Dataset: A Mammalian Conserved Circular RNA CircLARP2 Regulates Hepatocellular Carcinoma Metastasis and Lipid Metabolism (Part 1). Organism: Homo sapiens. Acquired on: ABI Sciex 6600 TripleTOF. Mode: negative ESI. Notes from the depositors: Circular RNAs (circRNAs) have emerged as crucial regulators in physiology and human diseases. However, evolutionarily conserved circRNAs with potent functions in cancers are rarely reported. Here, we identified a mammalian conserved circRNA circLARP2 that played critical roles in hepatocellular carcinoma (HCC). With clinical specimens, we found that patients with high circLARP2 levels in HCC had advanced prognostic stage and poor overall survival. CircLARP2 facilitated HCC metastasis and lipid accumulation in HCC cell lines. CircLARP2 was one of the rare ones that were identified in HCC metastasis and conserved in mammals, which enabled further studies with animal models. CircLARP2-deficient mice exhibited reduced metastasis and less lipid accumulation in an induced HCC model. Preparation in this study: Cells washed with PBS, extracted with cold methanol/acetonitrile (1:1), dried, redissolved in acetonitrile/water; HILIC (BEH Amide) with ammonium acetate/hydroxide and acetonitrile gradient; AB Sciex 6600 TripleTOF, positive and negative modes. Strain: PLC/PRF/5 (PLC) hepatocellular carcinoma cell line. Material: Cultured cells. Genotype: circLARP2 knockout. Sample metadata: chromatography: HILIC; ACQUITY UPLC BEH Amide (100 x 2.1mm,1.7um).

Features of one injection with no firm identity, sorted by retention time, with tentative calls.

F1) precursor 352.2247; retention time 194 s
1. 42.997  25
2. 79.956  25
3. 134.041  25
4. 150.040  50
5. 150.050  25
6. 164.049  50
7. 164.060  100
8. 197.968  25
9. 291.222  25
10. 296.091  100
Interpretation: Candidate ion formulas, none certain: C16H35NO5P-, score 0.13.

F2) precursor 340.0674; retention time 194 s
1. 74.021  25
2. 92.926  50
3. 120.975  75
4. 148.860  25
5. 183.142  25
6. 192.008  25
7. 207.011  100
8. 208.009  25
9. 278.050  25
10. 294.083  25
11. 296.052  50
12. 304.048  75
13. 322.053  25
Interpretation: Candidate ion formulas, none certain: C15H18NO4S2-, score 0.71. Top candidate: [M-H]- of C15H19NO4S2. Neutral losses: 2 H2O to 304.048.

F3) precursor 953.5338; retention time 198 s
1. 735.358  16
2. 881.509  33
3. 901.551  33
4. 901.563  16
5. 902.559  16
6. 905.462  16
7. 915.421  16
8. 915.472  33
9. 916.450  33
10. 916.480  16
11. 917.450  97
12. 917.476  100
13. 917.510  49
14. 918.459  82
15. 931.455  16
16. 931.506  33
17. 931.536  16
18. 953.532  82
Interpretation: Ion formula probably C50H82O15P-. Another ion of the same compound would help confirm this. Some main peaks are unassigned, so the spectrum may be mixed.

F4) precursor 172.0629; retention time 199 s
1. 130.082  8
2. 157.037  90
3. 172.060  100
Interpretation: Ion formula probably C8H6N5-.

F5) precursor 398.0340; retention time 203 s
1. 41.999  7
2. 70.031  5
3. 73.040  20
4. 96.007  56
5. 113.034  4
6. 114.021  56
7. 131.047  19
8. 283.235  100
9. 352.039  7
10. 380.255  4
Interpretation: Low-mass fragments fit 73.040 C2H5N2O-, 70.031 C3H4NO-. The spectrum may be mixed.

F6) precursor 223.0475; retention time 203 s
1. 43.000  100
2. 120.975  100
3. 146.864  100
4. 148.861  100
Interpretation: Reads as inorganic or metal-containing ion. Estimated probability 0.65.

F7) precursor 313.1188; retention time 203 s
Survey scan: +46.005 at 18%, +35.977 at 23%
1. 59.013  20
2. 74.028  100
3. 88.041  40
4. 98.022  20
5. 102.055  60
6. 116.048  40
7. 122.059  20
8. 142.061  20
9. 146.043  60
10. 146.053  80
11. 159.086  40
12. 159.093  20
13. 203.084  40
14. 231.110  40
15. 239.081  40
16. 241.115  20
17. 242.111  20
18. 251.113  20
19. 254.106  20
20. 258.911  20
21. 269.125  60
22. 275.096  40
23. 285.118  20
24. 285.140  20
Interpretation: Ion formula probably C17H17N2O4-. Some main peaks are unassigned, so the spectrum may be mixed.

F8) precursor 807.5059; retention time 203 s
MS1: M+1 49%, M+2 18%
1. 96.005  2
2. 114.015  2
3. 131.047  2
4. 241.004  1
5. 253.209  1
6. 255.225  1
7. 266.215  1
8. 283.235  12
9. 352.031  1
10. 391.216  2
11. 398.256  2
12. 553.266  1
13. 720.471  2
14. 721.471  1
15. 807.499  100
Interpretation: Ion formula probably C41H76O13P-. This scan alone may not settle the call.

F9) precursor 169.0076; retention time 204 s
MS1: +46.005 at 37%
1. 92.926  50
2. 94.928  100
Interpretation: Ion formula probably C6H5N2O2S-. Another ion of the same compound would help confirm this. Some main peaks are unassigned, so the spectrum may be mixed.

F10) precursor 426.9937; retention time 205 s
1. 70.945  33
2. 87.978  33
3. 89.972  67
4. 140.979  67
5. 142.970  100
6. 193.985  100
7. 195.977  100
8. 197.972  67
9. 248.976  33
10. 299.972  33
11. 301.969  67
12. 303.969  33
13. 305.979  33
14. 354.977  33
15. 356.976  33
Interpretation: Reads as inorganic or metal-containing ion. Estimated probability 0.65. The spectrum may be mixed.

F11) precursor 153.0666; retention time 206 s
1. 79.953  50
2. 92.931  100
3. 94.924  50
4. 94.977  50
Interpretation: Ion formula probably C7H9N2O2-. Some main peaks are unassigned, so the spectrum may be mixed. The spectrum may be mixed.

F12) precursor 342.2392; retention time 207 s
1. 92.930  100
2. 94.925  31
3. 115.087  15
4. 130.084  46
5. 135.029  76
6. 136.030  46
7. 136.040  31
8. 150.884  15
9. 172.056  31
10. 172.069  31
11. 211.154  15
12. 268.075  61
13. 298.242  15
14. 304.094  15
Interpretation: Composition C17H32N3O4-; not identified further. This scan alone may not settle the call. Some main peaks are unassigned, so the spectrum may be mixed.

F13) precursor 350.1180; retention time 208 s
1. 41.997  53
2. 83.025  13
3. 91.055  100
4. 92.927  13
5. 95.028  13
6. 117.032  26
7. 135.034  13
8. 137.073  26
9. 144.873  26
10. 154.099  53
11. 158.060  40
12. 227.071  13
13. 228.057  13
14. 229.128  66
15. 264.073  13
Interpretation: Low-mass fragments fit 91.055 C7H7-, 83.025 C3H3N2O-.

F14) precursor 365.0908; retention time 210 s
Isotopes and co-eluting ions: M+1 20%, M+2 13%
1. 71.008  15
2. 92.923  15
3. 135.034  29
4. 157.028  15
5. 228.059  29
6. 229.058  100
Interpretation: Candidate ion formulas, none certain: C15H17N4O5S-, score 0.11.

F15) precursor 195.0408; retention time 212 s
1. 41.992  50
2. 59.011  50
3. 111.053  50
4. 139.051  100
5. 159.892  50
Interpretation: Ion formula probably C8H7N2O4-. Some main peaks are unassigned, so the spectrum may be mixed.

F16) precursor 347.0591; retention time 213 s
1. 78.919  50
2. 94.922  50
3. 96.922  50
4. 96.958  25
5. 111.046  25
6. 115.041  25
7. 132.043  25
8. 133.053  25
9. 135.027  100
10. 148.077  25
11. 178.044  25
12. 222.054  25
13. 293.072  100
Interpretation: Low-mass fragments fit 115.041 C5H7O3-, 111.046 C6H7O2-. The spectrum may be mixed.

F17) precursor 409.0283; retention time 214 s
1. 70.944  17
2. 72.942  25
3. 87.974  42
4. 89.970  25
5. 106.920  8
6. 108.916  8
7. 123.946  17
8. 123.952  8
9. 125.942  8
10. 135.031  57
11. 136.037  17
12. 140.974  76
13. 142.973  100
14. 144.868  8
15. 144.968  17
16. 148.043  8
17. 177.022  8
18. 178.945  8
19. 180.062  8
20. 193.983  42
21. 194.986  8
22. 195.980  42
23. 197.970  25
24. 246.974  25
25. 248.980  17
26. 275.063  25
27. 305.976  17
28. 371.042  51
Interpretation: Reads as inorganic or metal-containing ion. Estimated probability 0.80. The spectrum may be mixed.

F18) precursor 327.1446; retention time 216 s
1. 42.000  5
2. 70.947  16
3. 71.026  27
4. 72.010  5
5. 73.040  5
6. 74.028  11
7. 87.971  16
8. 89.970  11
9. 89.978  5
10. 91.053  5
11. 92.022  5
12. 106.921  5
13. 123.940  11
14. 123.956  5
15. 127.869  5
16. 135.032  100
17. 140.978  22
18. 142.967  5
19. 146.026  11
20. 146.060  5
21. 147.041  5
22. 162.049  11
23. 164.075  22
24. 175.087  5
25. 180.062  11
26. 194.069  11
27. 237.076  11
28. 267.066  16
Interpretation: Low-mass fragments fit 73.040 C2H5N2O-, 72.010 C2H2NO2-, 71.026 C2H3N2O-.

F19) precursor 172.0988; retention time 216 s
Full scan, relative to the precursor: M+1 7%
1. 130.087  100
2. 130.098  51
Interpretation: C8H14NO3-; most likely C8H15NO3 as [M-H]-. No structure assigned. This scan alone may not settle the call. Estimated probability 0.93.
Candidates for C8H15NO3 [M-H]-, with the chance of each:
  0.15 N-acetyl-l-leucine, CC(=O)NC(CC(C)C)C(=O)O
  0.11 N-acetyl-d-norleucine, CCCCC(NC(C)=O)C(=O)O
  0.07 N-Acetyl-allo-isoleucine, CCC(C)C(NC(C)=O)C(=O)O
  0.67 other
